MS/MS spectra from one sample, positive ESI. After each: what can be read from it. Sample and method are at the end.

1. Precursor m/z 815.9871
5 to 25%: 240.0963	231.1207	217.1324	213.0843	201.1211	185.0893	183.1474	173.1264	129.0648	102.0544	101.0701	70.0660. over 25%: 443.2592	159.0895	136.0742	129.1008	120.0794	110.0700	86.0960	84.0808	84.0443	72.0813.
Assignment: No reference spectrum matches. No confident formula. Small ions: 129.0648 C5H9N2O2+, 110.0700 C5H8N3+, 102.0544 C4H8NO2+, 101.0701 C4H9N2O+, 86.0960 C5H12N+, 84.0808 C5H10N+, 84.0443 C4H6NO+. Possible markers: 110.0700 (histidine immonium), 86.0960 (leucine or isoleucine immonium), 84.0808 (lysine or pipecolate immonium). It comes off at 4.6 min.

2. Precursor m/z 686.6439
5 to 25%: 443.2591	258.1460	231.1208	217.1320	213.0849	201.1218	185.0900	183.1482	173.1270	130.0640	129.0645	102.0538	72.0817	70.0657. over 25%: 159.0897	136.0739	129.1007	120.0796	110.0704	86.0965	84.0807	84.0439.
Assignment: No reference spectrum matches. No confident formula. Small ions: 159.0897 C10H11N2+, 130.0640 C9H8N+, 129.0645 C5H9N2O2+, 110.0704 C5H8N3+, 102.0538 C4H8NO2+, 86.0965 C5H12N+, 84.0807 C5H10N+, 84.0439 C4H6NO+. Possible markers: 159.0897 (tryptophan immonium), 130.0640 (indole methylene), 110.0704 (histidine immonium). It comes off at 4.6 min.

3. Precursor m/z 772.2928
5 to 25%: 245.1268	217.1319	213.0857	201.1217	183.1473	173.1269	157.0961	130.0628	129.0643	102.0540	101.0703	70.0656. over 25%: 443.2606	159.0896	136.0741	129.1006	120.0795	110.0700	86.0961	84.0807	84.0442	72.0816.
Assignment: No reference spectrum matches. No confident formula. Small ions: 129.0643 C5H9N2O2+, 110.0700 C5H8N3+, 102.0540 C4H8NO2+, 101.0703 C4H9N2O+, 86.0961 C5H12N+, 84.0807 C5H10N+, 84.0442 C4H6NO+, 70.0656 C4H8N+. Possible markers: 110.0700 (histidine immonium), 86.0961 (leucine or isoleucine immonium), 84.0807 (lysine or pipecolate immonium). It comes off at 4.6 min.

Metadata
Source: Rattus sp.
Instrument: maXis
Preparation in this study: C18 reversed-phase UHPLC with Bruker maXis Impact, positive polarity LC-MS/MS.
Extract: dilution 1X
Material: pelvic floor muscle
Title: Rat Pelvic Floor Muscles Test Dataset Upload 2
